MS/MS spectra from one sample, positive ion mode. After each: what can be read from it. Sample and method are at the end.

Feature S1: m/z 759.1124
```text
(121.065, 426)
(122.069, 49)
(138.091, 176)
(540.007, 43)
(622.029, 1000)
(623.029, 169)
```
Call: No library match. No confident formula. By mass alone: 138.091 C8H12NO+, 121.065 C8H9O+. RT = 0.5 min

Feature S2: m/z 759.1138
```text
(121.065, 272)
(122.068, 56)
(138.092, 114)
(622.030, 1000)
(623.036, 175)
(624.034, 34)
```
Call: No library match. No confident formula. By mass alone: 138.092 C8H12NO+, 121.065 C8H9O+. RT = 0.5 min

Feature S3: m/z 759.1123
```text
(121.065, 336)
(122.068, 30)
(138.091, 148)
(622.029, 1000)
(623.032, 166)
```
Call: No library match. No confident formula. By mass alone: 138.091 C8H12NO+, 121.065 C8H9O+. RT = 0.6 min

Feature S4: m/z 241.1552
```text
(84.081, 139) [C5H10N+]
(100.111, 37)
(110.074, 62)
(114.050, 35)
(128.108, 100)
(135.095, 40)
(144.101, 46) [C7H14NO2+ loss of C5H7NO]
(196.097, 149) [C10H14NO3+ loss of C2H7N]
(215.139, 78) [C10H19N2O3+ loss of C2H2]
(241.155, 1000) [C12H21N2O3+ (precursor)]
```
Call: The ion is C12H21N2O3+. This scan alone may not settle the call. RT = 0.6 min

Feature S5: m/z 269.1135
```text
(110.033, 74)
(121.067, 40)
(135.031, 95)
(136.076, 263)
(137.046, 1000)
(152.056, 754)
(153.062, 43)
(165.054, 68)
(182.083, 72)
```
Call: The ion is C12H17N2O5+. This scan alone may not settle the call. RT = 0.9 min

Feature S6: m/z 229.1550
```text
(70.065, 174) [C4H8N+]
(84.959, 59)
(96.081, 86) [C6H10N+]
(114.054, 76) [C5H8NO2+]
(114.091, 40) [C6H12NO+]
(124.077, 44)
(142.086, 1000) [C7H12NO2+ loss of C4H9NO]
(143.088, 34)
(229.154, 716) [C11H21N2O3+ (precursor)]
```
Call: Tentatively Tmap, CC(C(=O)N1CCCC1C(=O)[O-])[N+](C)(C)C (C11H21N2O3, [M]+). RT = 1.0 min.
Candidates, with the chance of each: 0.68 Tmap, CC(C(=O)N1CCCC1C(=O)[O-])[N+](C)(C)C as [M]+ | 0.03 C[N+](C)(C)CCC(=O)N1CCCC1C(=O)O as [M]+ (in silico) | 0.29 something else

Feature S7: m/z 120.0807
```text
(77.038, 367) [C6H5+ loss of C2H5N]
(78.043, 64)
(91.054, 444) [C7H7+ loss of CH3N]
(93.069, 65) [C7H9+ loss of HCN]
(95.048, 61)
(103.053, 1000) [C8H7+ loss of NH3]
(104.057, 133)
(105.045, 76)
(118.064, 94)
(120.078, 170)
```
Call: The ion is C8H10N+. This scan alone may not settle the call. RT = 1.1 min

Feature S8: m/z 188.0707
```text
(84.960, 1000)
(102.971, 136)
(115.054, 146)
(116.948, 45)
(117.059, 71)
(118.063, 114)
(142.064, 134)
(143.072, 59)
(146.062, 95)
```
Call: The ion is C11H10NO2+. Some main peaks are unassigned, so the spectrum may be mixed. RT = 2.7 min

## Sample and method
Species: Acinonyx jubatus
Mass spectrometer: maXis
Preparation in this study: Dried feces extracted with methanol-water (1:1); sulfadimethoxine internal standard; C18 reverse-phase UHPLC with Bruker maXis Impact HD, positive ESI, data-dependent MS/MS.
Run details: time: revert; method: C18 positive ESI maXis; material: feces; health: healthy
Data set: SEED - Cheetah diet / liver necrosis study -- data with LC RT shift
